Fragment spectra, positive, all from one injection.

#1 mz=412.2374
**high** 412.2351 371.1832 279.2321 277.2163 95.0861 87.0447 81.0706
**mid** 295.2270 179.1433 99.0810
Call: Ion formula probably C18H38NO7S+. Estimated probability 0.50. Retention time: 5.6 min.
Peaks: 412.2351: C18H38NO7S+ precursor; 179.1433: C12H19O+; 99.0810: C6H11O+; 95.0861: C7H11+; 87.0447: C4H7O2+; 81.0706: C6H9+

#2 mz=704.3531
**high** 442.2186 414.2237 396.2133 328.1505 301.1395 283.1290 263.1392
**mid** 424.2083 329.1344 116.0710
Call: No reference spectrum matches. No confident formula. Low-mass fragments fit 116.0710 C5H10NO2+. Retention time: 5.5 min.

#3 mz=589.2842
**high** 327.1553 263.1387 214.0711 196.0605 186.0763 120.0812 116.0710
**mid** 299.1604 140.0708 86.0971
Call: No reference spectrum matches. No confident formula. Low-mass fragments fit 140.0708 C7H10NO2+, 120.0812 C8H10N+, 116.0710 C5H10NO2+, 86.0971 C5H12N+. Often a marker: 120.0812 (phenylalanine immonium), 86.0971 (leucine or isoleucine immonium); isomers are possible. Retention time: 5.4 min.

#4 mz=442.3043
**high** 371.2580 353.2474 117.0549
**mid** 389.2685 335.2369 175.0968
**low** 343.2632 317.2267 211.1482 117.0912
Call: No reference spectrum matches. Formula candidates: C26H40N3O3+, score 0.46. Low-mass fragments fit 117.0549 C5H9O3+. Retention time: 5.7 min.

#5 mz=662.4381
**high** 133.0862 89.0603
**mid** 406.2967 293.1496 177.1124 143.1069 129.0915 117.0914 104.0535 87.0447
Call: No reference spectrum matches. Formula candidates: C36H60N3O8+, score 0.36. Low-mass fragments fit 143.1069 C8H15O2+, 133.0862 C6H13O3+, 129.0915 C7H13O2+, 117.0914 C6H13O2+, 89.0603 C4H9O2+, 87.0447 C4H7O2+. Often a marker: 133.0862 (polyethylene glycol unit), 89.0603 (polyethylene glycol unit); isomers are possible. Retention time: 5.6 min.

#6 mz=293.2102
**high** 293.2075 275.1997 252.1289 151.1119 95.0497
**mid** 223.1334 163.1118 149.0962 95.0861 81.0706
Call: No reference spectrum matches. No confident formula. Mass differences fit H2O to 275.1997. Low-mass fragments fit 95.0861 C7H11+, 95.0497 C6H7O+, 81.0706 C6H9+. Retention time: 5.8 min.

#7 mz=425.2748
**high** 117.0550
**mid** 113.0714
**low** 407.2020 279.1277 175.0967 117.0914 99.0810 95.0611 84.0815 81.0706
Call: Likely formula C20H40O9 ([M+H]+, ion C20H41O9+). Estimated probability 0.72. Retention time: 5.6 min.
Peaks: 117.0550: C5H9O3+

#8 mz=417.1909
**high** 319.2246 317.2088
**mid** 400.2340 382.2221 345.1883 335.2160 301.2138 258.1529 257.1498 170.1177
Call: Ion formula probably C18H34NaO7S+. This ion alone may not settle the call. Estimated probability 0.68. Retention time: 5.6 min.
Peaks: 345.1883: C15H30NaO7+ (loss of C3H4S); 319.2246: C18H32NaO3+ (loss of H2O4S)

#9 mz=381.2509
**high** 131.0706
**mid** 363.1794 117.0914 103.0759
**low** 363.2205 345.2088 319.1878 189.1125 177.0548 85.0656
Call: Ion formula probably C18H37O8+. Estimated probability 0.61. Retention time: 5.5 min.
Peaks: 131.0706: C6H11O3+; 117.0914: C6H13O2+; 103.0759: C5H11O2+
Candidates for C18H36O8 [M+H]+, with the chance of each: CC(O)COC(C)COC(C)COC(C)COC(C)COC(C)C(=O)O (in silico) (0.13); other (0.87)

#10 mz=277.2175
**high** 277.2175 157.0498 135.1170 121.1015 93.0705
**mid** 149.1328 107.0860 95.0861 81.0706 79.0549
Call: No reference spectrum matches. No confident formula. Low-mass fragments fit 149.1328 C11H17+, 135.1170 C10H15+, 121.1015 C9H13+, 107.0860 C8H11+, 95.0861 C7H11+, 93.0705 C7H9+, 81.0706 C6H9+, 79.0549 C6H7+. Retention time: 5.6 min.

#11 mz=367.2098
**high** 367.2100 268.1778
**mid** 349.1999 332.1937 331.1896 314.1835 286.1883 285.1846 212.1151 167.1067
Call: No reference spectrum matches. No confident formula. Mass differences fit H2O to 349.1999, 2 H2O to 331.1896. Retention time: 5.7 min.

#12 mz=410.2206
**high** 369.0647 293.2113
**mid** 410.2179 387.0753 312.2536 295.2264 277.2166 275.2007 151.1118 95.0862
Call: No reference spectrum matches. No confident formula. Low-mass fragments fit 95.0862 C7H11+. Retention time: 5.6 min.

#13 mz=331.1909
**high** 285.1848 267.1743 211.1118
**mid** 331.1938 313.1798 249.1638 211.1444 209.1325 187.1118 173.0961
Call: Tentatively 15-Hydroxy-7-oxodehydroabietic acid, CC(C)(O)c1ccc2c(c1)C(=O)CC1C(C)(C(=O)O)CCCC21C or a related isomer (C20H26O4, [M+H]+). Class: Prenol lipids. Estimated probability 0.67. Retention time: 5.5 min.
Peaks: 331.1938: C20H27O4+ precursor; 313.1798: C20H25O3+ (loss of H2O); 285.1848: C19H25O2+ (loss of CH2O2); 267.1743: C19H23O+ (loss of CH2O2 + H2O); 249.1638: C19H21+ (loss of CH6O4); 211.1118: C15H15O+; 209.1325: C16H17+; 187.1118: C13H15O+; 173.0961: C12H13O+
Candidates for C20H26O4 [M+H]+, with the chance of each: 15-Hydroxy-7-oxodehydroabietic acid, CC(C)(O)c1ccc2c(c1)C(=O)CC1C(C)(C(=O)O)CCCC21C (0.24); C=C(CO)c1ccc2c(c1)C(O)CC1C(C)(C(=O)O)CCCC21C (0.12); other (0.64)

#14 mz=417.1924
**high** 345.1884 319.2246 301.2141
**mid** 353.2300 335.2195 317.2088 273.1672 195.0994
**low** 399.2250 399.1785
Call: Likely formula C18H34O7S ([M+Na]+, ion C18H34NaO7S+). Estimated probability 0.78. Retention time: 5.5 min.
Peaks: 353.2300: C18H34NaO5+ (loss of O2S); 345.1884: C15H30NaO7+ (loss of C3H4S); 335.2195: C18H32NaO4+ (loss of H2O3S); 319.2246: C18H32NaO3+ (loss of H2O4S); 273.1672: C12H26NaO5+; 195.0994: C9H16NaO3+
Candidates for C18H34O7S [M+Na]+, with the chance of each: 8-(3-octyloxiran-2-yl)-8-sulfooctaneperoxoic acid, CCCCCCCCC1OC1C(CCCCCCC(=O)OO)S(=O)(=O)O (0.05); 8-[3-(1-sulfooctyl)oxiran-2-yl]octaneperoxoic acid, CCCCCCCC(C1OC1CCCCCCCC(=O)OO)S(=O)(=O)O (0.04); 10-hydroxy-11-(3-pentyloxiran-2-yl)-9-sulfoundecanoic acid, CCCCCC1OC1CC(O)C(CCCCCCCC(=O)O)S(=O)(=O)O (0.03); CCCCCC(O)C=CC(O)C(CCCCCCCC(=O)O)S(=O)(=O)O (in silico) (0.03); other (0.85)

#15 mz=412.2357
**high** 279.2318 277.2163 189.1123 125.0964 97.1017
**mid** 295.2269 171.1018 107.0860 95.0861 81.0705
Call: Ion formula probably C18H38NO7S+. Estimated probability 0.72. Retention time: 5.5 min.
Peaks: 189.1123: C9H17O4+; 171.1018: C9H15O3+; 125.0964: C8H13O+; 107.0860: C8H11+; 97.1017: C7H13+; 95.0861: C7H11+; 81.0705: C6H9+

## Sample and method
Sample origin: Mus musculus
Acquired on: Q Exactive
Preparation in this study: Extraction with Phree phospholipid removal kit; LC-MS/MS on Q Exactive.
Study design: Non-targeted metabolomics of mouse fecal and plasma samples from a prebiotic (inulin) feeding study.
Material: feces
Extract: Phree phospholipid removal kit
Treatment: inulin prebiotic
Title: Plasma and Fecal Samples
